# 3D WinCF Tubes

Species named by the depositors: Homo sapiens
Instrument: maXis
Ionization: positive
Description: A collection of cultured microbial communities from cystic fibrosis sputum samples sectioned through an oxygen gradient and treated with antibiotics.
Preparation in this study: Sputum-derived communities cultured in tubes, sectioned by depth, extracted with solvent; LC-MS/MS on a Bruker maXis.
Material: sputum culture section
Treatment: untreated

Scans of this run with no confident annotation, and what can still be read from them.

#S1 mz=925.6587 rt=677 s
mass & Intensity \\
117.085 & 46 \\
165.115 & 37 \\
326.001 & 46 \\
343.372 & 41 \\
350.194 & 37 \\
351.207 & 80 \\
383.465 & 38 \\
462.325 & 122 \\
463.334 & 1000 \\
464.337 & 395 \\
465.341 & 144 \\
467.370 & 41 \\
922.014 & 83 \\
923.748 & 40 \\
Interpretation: Tentative composition C60H85N4O4+. Another ion of the same compound would help confirm this.

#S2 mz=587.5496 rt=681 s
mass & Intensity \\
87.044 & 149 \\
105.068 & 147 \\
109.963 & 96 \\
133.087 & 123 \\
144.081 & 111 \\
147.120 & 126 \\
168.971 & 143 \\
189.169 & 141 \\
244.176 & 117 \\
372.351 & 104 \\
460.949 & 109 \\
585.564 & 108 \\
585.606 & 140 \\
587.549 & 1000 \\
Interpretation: Tentative composition C36H72N2NaO2+. Another ion of the same compound would help confirm this.

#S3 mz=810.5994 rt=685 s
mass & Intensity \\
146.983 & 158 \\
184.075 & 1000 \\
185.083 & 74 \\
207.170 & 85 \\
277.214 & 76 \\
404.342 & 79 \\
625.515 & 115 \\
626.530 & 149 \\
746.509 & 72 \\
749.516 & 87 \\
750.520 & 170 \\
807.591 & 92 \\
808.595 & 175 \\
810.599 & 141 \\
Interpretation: Likely the lipid PC 38:4 (C46H84NO8P, [M+H]+).
Annotated peaks: 277.214 C18H29O2+ | 146.983 C4H4O4P+

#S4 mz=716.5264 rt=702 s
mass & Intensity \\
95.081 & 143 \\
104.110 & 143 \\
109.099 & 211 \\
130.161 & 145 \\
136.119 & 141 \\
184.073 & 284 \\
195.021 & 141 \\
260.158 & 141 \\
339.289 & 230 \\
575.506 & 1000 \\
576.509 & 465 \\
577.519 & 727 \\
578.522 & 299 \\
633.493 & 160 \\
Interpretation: Tentative composition C39H75NO8P+. Likely class: Glycerophospholipids.
Annotated peaks: 577.519 C37H69O4+ | 575.506 C37H67O4+ | 339.289 C21H39O3+

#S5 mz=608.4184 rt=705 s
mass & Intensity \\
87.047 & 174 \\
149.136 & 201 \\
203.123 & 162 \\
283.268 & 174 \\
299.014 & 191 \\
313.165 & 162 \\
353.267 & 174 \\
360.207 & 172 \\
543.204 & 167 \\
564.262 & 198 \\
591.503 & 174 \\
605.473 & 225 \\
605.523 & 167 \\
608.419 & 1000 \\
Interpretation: Tentative composition C38H55N3NaO2+. Another ion of the same compound would help confirm this.

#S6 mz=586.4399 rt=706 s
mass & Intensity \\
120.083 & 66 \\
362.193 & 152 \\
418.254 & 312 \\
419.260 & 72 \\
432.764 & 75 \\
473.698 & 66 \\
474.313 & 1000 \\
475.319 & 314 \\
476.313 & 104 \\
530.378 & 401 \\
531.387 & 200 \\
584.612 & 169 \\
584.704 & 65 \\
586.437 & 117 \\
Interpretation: Tentative composition C38H56N3O2+. This scan alone may not settle the call.

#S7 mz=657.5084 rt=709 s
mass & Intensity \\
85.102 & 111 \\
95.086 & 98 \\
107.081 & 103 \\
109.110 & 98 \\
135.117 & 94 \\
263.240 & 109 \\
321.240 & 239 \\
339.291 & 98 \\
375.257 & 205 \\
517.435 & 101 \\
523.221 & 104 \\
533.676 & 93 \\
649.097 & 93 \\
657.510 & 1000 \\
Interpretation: Tentative composition C39H70NaO6+. Another ion of the same compound would help confirm this.

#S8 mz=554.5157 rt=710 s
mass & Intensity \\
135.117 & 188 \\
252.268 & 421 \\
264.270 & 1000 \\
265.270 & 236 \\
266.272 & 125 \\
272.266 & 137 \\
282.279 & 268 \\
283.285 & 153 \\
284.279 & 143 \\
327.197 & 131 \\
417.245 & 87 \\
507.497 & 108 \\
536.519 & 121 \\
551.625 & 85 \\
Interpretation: Ion formula C34H68NO4+; adduct and structure open.

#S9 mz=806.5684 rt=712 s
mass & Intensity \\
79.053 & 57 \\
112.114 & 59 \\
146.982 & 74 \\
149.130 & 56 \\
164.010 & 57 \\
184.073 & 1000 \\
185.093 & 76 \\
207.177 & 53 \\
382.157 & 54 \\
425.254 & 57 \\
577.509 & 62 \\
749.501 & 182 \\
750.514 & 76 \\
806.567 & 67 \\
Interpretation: Likely the lipid PC 38:6 (C46H80NO8P, [M+H]+).
Annotated peaks: 806.567 precursor | 185.093 C6H18O4P+ | 164.010 C4H7NO4P+ | 79.053 C6H7+

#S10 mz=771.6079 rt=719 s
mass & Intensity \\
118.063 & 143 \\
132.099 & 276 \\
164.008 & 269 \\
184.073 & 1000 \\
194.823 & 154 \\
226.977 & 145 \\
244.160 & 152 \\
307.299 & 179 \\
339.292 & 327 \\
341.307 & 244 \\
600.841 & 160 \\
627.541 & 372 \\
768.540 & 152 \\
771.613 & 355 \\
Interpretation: Not annotated.

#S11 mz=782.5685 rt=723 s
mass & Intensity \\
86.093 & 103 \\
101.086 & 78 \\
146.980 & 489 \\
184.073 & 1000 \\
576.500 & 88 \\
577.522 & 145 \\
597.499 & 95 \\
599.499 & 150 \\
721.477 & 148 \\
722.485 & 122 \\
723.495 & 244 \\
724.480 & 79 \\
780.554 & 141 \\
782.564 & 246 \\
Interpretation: Likely the lipid PC 36:4 (C44H80NO8P, [M+H]+).
Annotated peaks: 782.564 precursor | 723.495 C41H72O8P+ loss of C3H9N | 599.499 C39H67O4+ | 576.500 C36H66NO4+

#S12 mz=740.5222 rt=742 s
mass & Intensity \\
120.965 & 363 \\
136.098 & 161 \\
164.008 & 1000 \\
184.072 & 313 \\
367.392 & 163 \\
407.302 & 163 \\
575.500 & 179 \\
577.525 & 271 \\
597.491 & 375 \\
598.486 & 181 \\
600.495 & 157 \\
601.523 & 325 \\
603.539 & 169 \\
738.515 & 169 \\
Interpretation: Tentatively the lipid PE 34:1 (C39H76NO8P, [M+Na]+). Another ion of the same compound would help confirm this.
Annotated peaks: 598.486 C38H64NO4+ | 367.392 C25H51O+ | 164.008 C2H8NNaO4P+

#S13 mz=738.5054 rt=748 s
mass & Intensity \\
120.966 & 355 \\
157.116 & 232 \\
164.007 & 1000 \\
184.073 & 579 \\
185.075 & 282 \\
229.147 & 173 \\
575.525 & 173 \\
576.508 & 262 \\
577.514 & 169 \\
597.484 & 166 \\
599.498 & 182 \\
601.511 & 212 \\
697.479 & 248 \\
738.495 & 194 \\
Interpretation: Tentative composition C39H74NNaO8P+. This scan alone may not settle the call.
Annotated peaks: 738.495 precursor | 599.498 C37H68NaO4+ | 164.007 C2H8NNaO4P+

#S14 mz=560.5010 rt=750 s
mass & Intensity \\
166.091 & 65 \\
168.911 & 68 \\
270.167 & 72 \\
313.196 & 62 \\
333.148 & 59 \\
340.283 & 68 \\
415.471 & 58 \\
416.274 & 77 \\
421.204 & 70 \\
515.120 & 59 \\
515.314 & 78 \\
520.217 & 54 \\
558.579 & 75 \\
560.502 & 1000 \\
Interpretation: Ion formula C34H67NNaO3+; adduct and structure open. Another ion of the same compound would help confirm this.

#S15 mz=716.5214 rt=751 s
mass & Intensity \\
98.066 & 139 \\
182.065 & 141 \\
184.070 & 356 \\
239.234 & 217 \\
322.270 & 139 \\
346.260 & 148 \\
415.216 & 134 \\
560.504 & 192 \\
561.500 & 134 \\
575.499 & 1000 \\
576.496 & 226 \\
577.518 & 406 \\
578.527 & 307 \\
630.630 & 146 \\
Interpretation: Tentative composition C39H75NO8P+. Likely class: Glycerophospholipids.
Annotated peaks: 577.518 C37H69O4+ | 576.496 C36H66NO4+ | 575.499 C37H67O4+ | 561.500 C33H70O4P+ | 560.504 C36H66NO3+ | 346.260 C18H36NO5+ | 239.234 C16H31O+

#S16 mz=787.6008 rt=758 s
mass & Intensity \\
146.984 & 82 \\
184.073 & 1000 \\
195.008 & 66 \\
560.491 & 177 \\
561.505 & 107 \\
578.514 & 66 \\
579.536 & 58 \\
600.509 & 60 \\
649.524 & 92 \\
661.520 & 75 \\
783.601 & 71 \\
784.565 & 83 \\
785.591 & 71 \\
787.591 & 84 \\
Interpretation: Tentative composition C43H84N2O8P+.
Annotated peaks: 787.591 precursor | 600.509 C35H71NO4P+ | 578.514 C36H68NO4+ | 146.984 C4H4O4P+

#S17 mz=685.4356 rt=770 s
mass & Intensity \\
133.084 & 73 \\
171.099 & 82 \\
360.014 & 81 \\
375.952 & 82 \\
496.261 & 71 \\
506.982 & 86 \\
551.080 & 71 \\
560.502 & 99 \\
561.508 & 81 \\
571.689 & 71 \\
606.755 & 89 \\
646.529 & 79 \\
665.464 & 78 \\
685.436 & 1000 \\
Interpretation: Ion formula C42H63NaO4P+; adduct and structure open. Another ion of the same compound would help confirm this.

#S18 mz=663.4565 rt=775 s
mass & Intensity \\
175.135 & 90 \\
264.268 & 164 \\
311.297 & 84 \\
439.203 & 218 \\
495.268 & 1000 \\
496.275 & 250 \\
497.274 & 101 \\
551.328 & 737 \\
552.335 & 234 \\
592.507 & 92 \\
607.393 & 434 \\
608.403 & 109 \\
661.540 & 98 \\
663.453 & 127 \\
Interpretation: Ion formula C42H64O4P+; adduct and structure open. This scan alone may not settle the call.
Annotated peaks: 663.453 precursor | 607.393 C38H56O4P+ loss of C4H8 | 551.328 C34H48O4P+ | 495.268 C30H40O4P+ | 439.203 C26H32O4P+

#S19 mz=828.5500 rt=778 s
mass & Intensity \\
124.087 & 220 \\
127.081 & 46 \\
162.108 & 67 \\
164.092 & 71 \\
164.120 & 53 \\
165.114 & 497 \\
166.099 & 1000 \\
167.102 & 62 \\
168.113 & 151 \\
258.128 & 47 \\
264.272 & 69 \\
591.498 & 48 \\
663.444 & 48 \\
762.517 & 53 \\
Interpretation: Tentatively the lipid PC 38:6 (C46H80NO8P, [M+Na]+). Another ion of the same compound would help confirm this.
Annotated peaks: 258.128 C19H16N+ | 164.092 C6H14NO4+

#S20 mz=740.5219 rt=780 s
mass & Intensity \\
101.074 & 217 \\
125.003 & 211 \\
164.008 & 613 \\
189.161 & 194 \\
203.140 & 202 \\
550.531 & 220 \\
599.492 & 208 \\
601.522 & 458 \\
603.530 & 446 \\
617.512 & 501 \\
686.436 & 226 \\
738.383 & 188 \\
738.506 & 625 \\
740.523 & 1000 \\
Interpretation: Tentative composition C41H75NO8P+.

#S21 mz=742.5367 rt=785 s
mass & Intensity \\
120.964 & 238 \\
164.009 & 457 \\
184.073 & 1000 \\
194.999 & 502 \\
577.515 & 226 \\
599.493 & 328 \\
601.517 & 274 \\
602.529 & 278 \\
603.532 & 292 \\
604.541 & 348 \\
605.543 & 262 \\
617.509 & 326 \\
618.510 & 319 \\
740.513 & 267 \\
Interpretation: Tentative composition C41H77NO8P+.
Annotated peaks: 618.510 C38H68NO5+ | 603.532 C39H71O4+ | 601.517 C39H69O4+ | 577.515 C37H69O4+

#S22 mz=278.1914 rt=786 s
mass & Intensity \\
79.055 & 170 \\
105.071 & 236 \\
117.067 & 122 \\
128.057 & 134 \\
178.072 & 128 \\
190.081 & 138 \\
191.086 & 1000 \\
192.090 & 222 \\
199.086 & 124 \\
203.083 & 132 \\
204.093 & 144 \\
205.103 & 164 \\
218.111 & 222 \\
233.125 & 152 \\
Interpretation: Tentative composition C20H24N+. Some main peaks are unassigned, so the spectrum may be mixed.

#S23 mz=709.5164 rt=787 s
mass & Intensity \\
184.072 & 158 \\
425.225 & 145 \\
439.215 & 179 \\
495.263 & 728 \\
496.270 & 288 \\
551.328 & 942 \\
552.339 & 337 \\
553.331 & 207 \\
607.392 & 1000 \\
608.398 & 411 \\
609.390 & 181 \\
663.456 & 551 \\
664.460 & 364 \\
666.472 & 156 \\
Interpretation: Losses from the precursor: C2H7N to 664.460.

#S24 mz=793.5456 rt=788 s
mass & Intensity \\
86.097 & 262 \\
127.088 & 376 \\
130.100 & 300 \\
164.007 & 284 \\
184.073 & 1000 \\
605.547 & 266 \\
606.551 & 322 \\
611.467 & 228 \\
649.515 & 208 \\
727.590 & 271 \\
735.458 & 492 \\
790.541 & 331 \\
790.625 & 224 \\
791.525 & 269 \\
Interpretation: By mass alone: 86.097 C5H12N+.

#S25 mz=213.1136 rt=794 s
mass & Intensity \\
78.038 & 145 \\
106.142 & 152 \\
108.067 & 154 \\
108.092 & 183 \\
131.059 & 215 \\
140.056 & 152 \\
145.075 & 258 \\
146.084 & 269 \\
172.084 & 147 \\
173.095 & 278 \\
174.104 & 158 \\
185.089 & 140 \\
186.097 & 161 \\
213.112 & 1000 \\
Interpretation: Tentative composition C12H13N4+.
